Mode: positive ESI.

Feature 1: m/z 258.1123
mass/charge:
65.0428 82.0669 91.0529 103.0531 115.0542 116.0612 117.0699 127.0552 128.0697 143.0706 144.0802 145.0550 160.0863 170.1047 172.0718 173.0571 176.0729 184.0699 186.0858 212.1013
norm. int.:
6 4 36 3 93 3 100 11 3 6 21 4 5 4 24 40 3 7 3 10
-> Low-mass fragments fit 127.0552 C10H7+, 117.0699 C9H9+, 115.0542 C9H7+. No confident formula. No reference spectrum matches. RT = 1081 s

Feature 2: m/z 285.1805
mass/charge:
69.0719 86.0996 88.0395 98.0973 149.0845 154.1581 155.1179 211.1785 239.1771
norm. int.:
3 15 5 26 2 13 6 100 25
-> C14H25N2O4+; most likely C14H24N2O4 as [M+H]+. No structure assigned. RT = 1081 s

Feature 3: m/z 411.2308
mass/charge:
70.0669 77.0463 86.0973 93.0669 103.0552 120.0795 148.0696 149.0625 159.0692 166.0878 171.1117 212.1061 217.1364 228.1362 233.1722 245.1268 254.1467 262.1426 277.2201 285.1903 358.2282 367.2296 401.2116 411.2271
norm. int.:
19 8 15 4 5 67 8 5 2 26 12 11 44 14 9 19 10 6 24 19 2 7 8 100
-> Low-mass fragments fit 103.0552 C8H7+, 86.0973 C5H12N+. Commonly read as 86.0973 (leucine or isoleucine immonium), though other structures fit. No confident formula. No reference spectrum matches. RT = 1082 s

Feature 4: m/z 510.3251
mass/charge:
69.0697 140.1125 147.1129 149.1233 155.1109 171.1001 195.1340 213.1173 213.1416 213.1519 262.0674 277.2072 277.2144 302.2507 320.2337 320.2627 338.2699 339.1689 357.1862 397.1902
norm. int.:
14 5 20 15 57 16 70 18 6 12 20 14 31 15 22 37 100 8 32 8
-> Low-mass fragments fit 147.1129 C6H15N2O2+, 69.0697 C5H9+. No confident formula. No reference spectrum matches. RT = 1084 s

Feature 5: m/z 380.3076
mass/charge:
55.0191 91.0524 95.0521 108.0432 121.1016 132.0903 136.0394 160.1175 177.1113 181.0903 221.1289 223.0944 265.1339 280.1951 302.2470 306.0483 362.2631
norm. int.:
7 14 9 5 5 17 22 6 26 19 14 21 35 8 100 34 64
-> Low-mass fragments fit 121.1016 C9H13+, 55.0191 C3H3O+. No confident formula. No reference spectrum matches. RT = 1085 s

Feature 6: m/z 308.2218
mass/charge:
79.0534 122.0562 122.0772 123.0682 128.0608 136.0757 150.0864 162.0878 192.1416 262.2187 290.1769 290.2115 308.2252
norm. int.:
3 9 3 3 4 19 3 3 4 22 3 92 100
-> Precursor loses H2O to 290.2115, CH2O2 to 262.2187. Candidate ion formulas, none certain: C18H30NO3+, score 0.96. Top candidate: [M+H]+ of C18H29NO3. If C18H30NO3+: main product ions: 290.2115 C18H28NO2+, 262.2187 C17H28NO+, 136.0757 C8H10NO+. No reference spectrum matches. RT = 1090 s

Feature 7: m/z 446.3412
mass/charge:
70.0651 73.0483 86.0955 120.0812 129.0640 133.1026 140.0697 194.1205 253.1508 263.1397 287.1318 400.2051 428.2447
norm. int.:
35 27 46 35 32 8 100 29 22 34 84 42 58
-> Low-mass fragments fit 120.0812 C8H10N+, 86.0955 C5H12N+, 70.0651 C4H8N+. Commonly read as 120.0812 (phenylalanine immonium), 86.0955 (leucine or isoleucine immonium), 70.0651 (proline immonium), though other structures fit. No confident formula. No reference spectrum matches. RT = 1093 s

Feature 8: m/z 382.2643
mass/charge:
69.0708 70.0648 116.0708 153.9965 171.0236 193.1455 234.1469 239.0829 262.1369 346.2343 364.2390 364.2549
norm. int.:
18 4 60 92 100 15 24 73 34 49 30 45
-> Precursor loses H2O to 364.2549. Low-mass fragments fit 116.0708 C5H10NO2+, 69.0708 C5H9+. No confident formula. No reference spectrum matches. RT = 1094 s

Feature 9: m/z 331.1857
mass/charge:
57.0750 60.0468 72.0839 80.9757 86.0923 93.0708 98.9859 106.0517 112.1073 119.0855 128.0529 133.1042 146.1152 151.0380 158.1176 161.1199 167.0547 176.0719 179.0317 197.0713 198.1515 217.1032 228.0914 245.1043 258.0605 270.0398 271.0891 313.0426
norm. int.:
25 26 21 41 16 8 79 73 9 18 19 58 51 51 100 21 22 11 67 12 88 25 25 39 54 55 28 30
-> Low-mass fragments fit 119.0855 C9H11+, 93.0708 C7H9+. No confident formula. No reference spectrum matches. RT = 1097 s

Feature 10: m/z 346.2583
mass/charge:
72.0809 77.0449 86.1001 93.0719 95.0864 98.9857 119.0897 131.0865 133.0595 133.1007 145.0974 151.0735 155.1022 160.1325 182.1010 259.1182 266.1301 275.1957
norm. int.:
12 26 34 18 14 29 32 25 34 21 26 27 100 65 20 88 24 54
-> Ion formula probably C18H36NO5+. This spectrum alone may not be enough to confirm it. Some main peaks are unassigned, so the spectrum may be mixed. RT = 1098 s

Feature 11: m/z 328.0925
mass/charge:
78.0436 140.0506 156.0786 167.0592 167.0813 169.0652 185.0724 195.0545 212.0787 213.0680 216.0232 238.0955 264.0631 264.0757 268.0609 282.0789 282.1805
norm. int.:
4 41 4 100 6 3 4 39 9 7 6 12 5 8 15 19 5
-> C16H14N3O5+; most likely C16H13N3O5 as [M+H]+. No structure assigned. RT = 1100 s

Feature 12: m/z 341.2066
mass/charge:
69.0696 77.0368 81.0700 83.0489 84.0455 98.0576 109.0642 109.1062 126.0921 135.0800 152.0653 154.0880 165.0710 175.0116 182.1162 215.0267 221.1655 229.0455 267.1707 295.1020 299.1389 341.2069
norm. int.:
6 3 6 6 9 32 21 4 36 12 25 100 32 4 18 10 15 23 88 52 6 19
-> Low-mass fragments fit 126.0921 C7H12NO+, 84.0455 C4H6NO+, 81.0700 C6H9+, 69.0696 C5H9+. No confident formula. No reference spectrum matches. RT = 1101 s

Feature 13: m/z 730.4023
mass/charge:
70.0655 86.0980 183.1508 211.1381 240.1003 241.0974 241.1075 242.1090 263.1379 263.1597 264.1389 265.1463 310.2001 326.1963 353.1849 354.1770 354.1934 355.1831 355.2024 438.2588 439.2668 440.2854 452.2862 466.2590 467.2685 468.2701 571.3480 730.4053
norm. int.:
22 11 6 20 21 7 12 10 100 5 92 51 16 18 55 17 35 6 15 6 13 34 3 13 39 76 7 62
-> Ion formula probably C36H54N7O9+. What was isolated is the M+2 isotope of that ion. RT = 1102 s

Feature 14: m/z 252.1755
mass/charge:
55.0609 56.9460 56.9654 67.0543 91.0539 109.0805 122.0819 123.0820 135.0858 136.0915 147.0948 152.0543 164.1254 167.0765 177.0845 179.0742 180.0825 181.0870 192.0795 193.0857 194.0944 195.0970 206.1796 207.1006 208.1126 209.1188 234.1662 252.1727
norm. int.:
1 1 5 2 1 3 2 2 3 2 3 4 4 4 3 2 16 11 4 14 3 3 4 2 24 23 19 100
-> Precursor loses H2O to 234.1662. Low-mass fragments fit 91.0539 C7H7+, 67.0543 C5H7+. No confident formula. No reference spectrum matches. RT = 1104 s

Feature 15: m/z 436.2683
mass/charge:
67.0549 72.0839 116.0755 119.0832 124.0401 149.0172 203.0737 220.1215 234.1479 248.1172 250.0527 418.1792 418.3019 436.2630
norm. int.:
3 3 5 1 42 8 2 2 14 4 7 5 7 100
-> Low-mass fragments fit 124.0401 C6H6NO2+, 67.0549 C5H7+. No confident formula. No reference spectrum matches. RT = 1105 s

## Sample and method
Source given for the study: vinegar
Mass spectrometer: Agilent 5977B,  TripleTOF5600
Material: commercial vinegar
Data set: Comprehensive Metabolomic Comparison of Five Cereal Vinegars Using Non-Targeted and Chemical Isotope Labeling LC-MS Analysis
